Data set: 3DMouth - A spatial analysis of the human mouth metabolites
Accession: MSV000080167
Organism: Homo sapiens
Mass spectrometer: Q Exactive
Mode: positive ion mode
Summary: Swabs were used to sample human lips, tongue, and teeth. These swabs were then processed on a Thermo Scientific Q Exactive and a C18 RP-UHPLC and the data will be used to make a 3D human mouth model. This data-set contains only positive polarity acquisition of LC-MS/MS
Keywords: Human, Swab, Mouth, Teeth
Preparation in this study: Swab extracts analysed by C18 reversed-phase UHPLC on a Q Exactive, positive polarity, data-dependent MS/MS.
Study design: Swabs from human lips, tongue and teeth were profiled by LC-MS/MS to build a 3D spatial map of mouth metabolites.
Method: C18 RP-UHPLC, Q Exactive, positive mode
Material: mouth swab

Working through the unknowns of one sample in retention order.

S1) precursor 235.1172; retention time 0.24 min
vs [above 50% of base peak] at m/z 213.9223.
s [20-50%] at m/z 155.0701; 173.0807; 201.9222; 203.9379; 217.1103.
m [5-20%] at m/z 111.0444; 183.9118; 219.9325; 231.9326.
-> Ion C10H19O6+, likely [M+H]+ of C10H18O6; structure open. Much of the strong signal is not assigned to this ion.

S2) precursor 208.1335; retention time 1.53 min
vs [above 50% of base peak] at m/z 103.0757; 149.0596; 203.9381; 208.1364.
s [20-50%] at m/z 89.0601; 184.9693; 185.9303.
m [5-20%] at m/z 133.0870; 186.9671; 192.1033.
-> Tentative composition C12H18NO2+.

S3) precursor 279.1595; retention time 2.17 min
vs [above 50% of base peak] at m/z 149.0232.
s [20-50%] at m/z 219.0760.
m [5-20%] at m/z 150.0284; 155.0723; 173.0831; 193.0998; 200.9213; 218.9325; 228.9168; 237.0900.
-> Ion C16H23O4+, likely [M+H]+ of C16H22O4; structure open.
Annotated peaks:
  149.0232 = C8H5O3+
  155.0723 = C8H11O3+
  173.0831 = C8H13O4+
Chance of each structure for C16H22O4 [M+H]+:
  0.06 Dibutyl phthalate, CCCCOC(=O)c1ccccc1C(=O)OCCCC
  0.04 Diisobutyl phthalate, CC(C)COC(=O)c1ccccc1C(=O)OCC(C)C
  0.90 none of these

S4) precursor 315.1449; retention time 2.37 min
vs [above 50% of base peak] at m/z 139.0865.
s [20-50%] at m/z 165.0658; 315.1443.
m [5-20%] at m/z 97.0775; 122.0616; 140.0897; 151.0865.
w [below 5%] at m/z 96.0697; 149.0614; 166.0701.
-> Formula candidates: C16H19N4O3+, score 0.41. By mass alone: 97.0775 C5H9N2+.

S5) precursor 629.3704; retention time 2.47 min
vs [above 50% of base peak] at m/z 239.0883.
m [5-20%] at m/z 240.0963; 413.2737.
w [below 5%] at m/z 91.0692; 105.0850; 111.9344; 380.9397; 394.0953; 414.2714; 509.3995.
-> Formula candidates: C29H58O12P+, score 0.08.

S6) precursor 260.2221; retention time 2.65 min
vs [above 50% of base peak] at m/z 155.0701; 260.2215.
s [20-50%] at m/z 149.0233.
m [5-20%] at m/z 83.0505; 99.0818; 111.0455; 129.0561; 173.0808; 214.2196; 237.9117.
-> No annotation.

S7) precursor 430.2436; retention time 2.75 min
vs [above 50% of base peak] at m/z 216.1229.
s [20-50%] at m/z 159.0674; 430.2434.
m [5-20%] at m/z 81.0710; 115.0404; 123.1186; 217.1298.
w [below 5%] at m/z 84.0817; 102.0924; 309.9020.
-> [M+H]+ of C21H35NO8, probably COC(=O)CCC(=O)OCCN1C(C)(C)CC(OC(=O)CCC(=O)OC)CC1(C)C.
Annotated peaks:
  81.0710 = C6H9+
  102.0924 = C5H12NO+
  115.0404 = C5H7O3+ (piece *C(=O)CCC(=O)OC)
  123.1186 = C9H15+
  159.0674 = C7H11O4+ (piece *CCOC(=O)CCC(=O)OC)
  216.1229 = C10H18NO4+
  430.2434 = C21H36NO8+ (precursor)
Chance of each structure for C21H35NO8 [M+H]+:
  0.78 COC(=O)CCC(=O)OCCN1C(C)(C)CC(OC(=O)CCC(=O)OC)CC1(C)C
  0.22 none of these

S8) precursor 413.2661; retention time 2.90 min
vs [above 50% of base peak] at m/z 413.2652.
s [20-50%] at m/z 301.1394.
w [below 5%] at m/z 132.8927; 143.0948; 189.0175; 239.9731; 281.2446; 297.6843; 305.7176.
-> [M+Na]+ of C24H38O4; a weak lead is Dioctyl Phthalate, CCCCCCCCOC(=O)c1ccccc1C(=O)OCCCCCCCC or something close to it. Likely class: Benzene and substituted derivatives.
Annotated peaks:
  281.2446 = C16H34NaO2+
  301.1394 = C16H22NaO4+
  413.2652 = C24H38NaO4+ (precursor)
Chance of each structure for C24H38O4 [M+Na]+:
  0.61 Dioctyl Phthalate, CCCCCCCCOC(=O)c1ccccc1C(=O)OCCCCCCCC
  0.06 Diisooctyl phthalate, CC(C)CCCCCOC(=O)c1ccccc1C(=O)OCCCCCC(C)C
  0.33 none of these

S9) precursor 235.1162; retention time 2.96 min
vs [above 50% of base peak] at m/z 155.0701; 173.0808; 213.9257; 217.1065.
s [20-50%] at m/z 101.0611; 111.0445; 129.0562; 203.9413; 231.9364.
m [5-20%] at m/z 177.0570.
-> Ion C10H19O6+, likely [M+H]+ of C10H18O6; structure open.
Annotated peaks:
  101.0611 = C5H9O2+
  111.0445 = C6H7O2+
  129.0562 = C6H9O3+
  155.0701 = C8H11O3+
  173.0808 = C8H13O4+
  217.1065 = C10H17O5+
Chance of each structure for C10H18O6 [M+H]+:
  0.37 bis(2-hydroxyethyl) hexanedioate, O=C(CCCCC(=O)OCCO)OCCO
  0.04 6-[2-(2-hydroxyethoxy)ethoxy]-6-oxohexanoic acid, O=C(O)CCCCC(=O)OCCOCCO
  0.59 none of these

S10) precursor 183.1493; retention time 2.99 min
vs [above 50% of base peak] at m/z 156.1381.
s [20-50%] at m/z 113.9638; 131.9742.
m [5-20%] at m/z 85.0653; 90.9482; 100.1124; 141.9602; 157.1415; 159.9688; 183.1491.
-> Ion C10H19N2O+, likely [M+H]+ of C10H18N2O; structure open.
Annotated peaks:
  85.0653 = C5H9O+
  100.1124 = C6H14N+
  156.1381 = C9H18NO+
  183.1491 = C10H19N2O+ (precursor)

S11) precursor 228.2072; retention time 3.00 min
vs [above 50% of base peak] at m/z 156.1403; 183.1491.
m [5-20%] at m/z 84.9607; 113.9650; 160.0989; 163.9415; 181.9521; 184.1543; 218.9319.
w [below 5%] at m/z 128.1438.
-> Tentative composition C12H26N3O+.
Annotated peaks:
  128.1438 = C8H18N+
  156.1403 = C9H18NO+
  183.1491 = C10H19N2O+

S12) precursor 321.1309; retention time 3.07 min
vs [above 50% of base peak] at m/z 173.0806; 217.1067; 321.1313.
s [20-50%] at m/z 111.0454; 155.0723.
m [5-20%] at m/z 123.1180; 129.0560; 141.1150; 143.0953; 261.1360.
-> By mass alone: 123.1180 C9H15+.

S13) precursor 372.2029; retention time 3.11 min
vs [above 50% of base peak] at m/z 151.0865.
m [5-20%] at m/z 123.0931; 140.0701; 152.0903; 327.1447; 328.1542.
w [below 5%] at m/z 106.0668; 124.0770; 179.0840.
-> Formula candidates: C19H26N5O3+, score 0.25. Mass differences fit C2H7N to 327.1447. By mass alone: 123.0931 C7H11N2+.

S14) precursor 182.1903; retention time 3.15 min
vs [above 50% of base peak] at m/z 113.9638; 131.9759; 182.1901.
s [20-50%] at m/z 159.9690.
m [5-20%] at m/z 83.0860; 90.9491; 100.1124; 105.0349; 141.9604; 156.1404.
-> Ion formula C12H24N+; adduct and structure open. Much of the strong signal is not assigned to this ion.

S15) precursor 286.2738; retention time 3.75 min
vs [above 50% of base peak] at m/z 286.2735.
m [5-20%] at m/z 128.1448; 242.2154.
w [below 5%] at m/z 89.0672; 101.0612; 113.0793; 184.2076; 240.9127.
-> Tentative composition C17H36NO2+.
